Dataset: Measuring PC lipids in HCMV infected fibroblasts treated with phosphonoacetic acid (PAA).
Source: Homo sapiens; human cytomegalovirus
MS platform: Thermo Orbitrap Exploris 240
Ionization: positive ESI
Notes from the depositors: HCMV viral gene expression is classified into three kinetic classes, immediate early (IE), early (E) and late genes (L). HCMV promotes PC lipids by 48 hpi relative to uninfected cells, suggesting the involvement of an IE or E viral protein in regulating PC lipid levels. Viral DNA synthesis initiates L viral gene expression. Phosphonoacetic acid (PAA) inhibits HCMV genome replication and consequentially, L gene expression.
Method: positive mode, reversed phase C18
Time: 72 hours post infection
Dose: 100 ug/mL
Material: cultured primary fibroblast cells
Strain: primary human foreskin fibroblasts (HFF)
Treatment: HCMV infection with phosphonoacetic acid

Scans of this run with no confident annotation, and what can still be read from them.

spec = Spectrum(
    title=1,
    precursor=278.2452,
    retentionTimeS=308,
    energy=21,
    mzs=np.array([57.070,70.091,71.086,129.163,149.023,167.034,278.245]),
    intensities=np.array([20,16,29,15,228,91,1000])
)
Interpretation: Formula: undetermined. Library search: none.

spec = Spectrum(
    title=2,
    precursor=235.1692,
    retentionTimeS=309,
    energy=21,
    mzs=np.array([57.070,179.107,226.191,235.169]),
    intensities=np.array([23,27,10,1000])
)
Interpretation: Tentatively 3,5-Ditert-butyl-4-hydroxybenzaldehyde, CC(C)(C)c1cc(C=O)cc(C(C)(C)C)c1O or a related isomer (C15H22O2, [M+H]+).
Peaks:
- 235.169 = C15H23O2+ precursor
- 179.107 = C11H15O2+ (loss of C4H8)
- 57.070 = C4H9+
Structure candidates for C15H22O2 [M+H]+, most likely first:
- 24% 3,5-Ditert-butyl-4-hydroxybenzaldehyde, CC(C)(C)c1cc(C=O)cc(C(C)(C)C)c1O
- 17% 3,5-Di-tert-butylsalicylaldehyde, CC(C)(C)c1cc(C=O)c(O)c(C(C)(C)C)c1
- 6% 6-tert-butyl-2,2-dimethyl-3,4-dihydrochromen-7-ol, CC1(C)CCc2cc(C(C)(C)C)c(O)cc2O1
- 53% none of these

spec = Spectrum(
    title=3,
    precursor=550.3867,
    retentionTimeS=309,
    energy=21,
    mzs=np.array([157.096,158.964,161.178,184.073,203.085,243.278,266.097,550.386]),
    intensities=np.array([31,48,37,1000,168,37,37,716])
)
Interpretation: Likely formula C28H56NO7P ([M+H]+, ion C28H57NO7P+).
Peaks:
- 550.386 = C28H57NO7P+ precursor
- 203.085 = C16H11+
- 184.073 = C5H15NO4P+

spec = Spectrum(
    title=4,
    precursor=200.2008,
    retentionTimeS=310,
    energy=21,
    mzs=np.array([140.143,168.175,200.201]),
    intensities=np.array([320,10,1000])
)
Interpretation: Likely formula C12H25NO ([M+H]+, ion C12H26NO+).
Peaks:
- 200.201 = C12H26NO+ precursor
- 140.143 = C9H18N+ (loss of C3H8O)

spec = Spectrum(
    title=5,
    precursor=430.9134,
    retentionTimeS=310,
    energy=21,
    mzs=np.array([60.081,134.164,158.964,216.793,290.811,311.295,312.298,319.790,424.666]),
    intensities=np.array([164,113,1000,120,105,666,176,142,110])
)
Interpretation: Reads as inorganic or metal-containing ion. A better scan would help confirm this. The spectrum may be mixed.

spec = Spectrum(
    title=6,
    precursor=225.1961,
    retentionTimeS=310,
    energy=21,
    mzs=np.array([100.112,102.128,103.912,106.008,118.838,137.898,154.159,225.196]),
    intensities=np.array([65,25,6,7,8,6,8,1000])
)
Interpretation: Likely formula C13H24N2O ([M+H]+, ion C13H25N2O+).
Peaks:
- 225.196 = C13H25N2O+ precursor
- 154.159 = C10H20N+ (loss of C3H5NO)
- 102.128 = C6H16N+
- 100.112 = C6H14N+
Structure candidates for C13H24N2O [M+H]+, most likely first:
- 38% Dicyclohexylurea, O=C(NC1CCCCC1)NC1CCCCC1
- 62% none of these

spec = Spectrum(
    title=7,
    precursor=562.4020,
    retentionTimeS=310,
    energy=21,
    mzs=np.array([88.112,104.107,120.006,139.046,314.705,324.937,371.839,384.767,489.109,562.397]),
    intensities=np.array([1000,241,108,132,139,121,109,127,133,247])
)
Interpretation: Formula: undetermined. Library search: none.

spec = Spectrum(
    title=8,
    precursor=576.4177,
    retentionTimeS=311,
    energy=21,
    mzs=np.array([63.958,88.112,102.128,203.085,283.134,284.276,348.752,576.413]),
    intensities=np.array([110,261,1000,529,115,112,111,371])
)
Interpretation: Formula: undetermined. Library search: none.

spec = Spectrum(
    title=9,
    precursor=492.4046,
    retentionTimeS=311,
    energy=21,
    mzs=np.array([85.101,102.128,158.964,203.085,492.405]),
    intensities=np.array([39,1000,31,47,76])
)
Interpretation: [M+H]+ of C30H53NO4; best candidate, uncertain: CCCCCCNC(=O)CCC(C)C1CCC2C3C(O)CC4CC(O)CCC4(C)C3CC(O)C12C.
Peaks:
- 492.405 = C30H54NO4+ precursor
- 102.128 = C6H16N+
Structure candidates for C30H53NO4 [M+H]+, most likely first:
- 51% CCCCCCNC(=O)CCC(C)C1CCC2C3C(O)CC4CC(O)CCC4(C)C3CC(O)C12C
- 4% CCCCCCNC(=O)CCC(C)C1CCC2C3C(O)C(O)C4CC(O)CCC4(C)C3CCC12C (in silico)
- 45% none of these

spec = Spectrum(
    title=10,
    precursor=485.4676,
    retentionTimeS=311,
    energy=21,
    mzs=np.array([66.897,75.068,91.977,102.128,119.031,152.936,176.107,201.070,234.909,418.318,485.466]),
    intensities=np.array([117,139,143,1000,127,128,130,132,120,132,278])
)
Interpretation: Ion formula probably C29H61N2O3+. A better scan would help confirm this.
Peaks:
- 485.466 = C29H61N2O3+ precursor
- 102.128 = C6H16N+

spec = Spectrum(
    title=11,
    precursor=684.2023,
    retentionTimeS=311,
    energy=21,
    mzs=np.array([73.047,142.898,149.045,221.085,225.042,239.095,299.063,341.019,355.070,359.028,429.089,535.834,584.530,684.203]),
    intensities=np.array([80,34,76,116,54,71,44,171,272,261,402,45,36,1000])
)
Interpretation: Reads as siloxane background ion.

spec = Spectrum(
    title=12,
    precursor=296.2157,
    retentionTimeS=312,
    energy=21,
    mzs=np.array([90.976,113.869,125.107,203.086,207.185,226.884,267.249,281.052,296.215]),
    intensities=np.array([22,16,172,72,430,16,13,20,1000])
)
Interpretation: Ranked ion formulas (unconfirmed): C16H30N3S+ 0.63. Under C16H30N3S+: assigned ions: 207.185 C13H23N2+, 125.107 C7H13N2+. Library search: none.

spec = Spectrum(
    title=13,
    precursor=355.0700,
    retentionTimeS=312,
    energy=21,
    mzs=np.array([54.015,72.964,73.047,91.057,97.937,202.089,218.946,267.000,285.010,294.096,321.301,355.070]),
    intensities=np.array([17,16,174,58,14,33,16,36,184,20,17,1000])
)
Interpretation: Reads as siloxane background ion.

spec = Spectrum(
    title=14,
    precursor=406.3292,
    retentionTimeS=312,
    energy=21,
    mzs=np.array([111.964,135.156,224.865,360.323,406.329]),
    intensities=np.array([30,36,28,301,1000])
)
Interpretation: Ion formula probably C23H45NNaO3+.
Peaks:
- 406.329 = C23H45NNaO3+ precursor
- 360.323 = C22H43NNaO+ (loss of CH2O2)

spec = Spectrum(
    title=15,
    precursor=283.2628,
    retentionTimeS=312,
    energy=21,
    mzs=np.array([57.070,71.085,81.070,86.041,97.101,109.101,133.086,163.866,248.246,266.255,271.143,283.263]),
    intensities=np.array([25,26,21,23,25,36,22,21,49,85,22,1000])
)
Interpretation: Ion formula C18H35O2+; adduct and structure open. A better scan would help confirm this.

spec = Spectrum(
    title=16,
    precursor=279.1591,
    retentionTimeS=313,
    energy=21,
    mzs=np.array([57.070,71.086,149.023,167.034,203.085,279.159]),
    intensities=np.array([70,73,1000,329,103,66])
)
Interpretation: [M+H]+ of C16H22O4; best candidate, uncertain: MEHP, CCCCC(CC)COC(=O)c1ccccc1C(=O)O. Class: Benzene and substituted derivatives.
Peaks:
- 279.159 = C16H23O4+ precursor
- 167.034 = C8H7O4+
- 149.023 = C8H5O3+
- 71.086 = C5H11+
- 57.070 = C4H9+
Structure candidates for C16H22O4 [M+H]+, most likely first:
- 67% MEHP, CCCCC(CC)COC(=O)c1ccccc1C(=O)O
- 4% Octyl hydrogen phthalate, CCCCCCCCOC(=O)c1ccccc1C(=O)O
- 29% none of these

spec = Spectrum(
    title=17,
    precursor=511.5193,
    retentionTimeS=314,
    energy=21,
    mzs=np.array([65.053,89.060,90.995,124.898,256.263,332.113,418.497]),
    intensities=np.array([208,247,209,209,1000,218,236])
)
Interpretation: Ion formula probably C32H67N2O2+. A better scan would help confirm this.
Peaks:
- 256.263 = C16H34NO+

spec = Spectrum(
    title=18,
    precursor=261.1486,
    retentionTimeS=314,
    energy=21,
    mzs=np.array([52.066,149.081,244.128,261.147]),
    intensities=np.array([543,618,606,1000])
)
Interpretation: Ion formula C16H21O3+; adduct and structure open. Another ion of the same compound would help confirm this.

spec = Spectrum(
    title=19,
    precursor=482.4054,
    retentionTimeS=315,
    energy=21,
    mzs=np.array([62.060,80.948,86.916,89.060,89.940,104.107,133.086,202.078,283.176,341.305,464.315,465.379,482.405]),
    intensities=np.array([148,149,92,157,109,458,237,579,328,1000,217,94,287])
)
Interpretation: Ion formula probably C25H56NO7+. The call may need more than this one scan. The spectrum may be mixed.

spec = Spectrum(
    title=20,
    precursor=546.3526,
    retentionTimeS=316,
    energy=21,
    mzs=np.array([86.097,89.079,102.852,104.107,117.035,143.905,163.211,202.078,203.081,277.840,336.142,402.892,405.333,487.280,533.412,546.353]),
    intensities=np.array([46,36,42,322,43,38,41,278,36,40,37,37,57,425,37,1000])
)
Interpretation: Tentatively the lipid LPC 18:0 (C26H54NO7P, [M+Na]+).
Peaks:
- 546.353 = C26H54NNaO7P+ precursor
- 487.280 = C23H45NaO7P+ (loss of C3H9N)
- 405.333 = C24H46NaO3+
- 104.107 = C5H14NO+
- 86.097 = C5H12N+

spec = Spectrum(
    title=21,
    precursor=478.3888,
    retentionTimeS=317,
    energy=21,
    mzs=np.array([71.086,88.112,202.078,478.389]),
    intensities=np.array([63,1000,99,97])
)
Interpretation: Ion formula probably C29H52NO4+. Class: Steroids and steroid derivatives.
Peaks:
- 478.389 = C29H52NO4+ precursor
- 88.112 = C5H14N+
- 71.086 = C5H11+

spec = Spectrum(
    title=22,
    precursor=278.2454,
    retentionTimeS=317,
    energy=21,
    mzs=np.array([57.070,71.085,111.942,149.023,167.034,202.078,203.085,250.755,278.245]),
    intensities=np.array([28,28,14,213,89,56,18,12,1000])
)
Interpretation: Formula: undetermined. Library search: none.
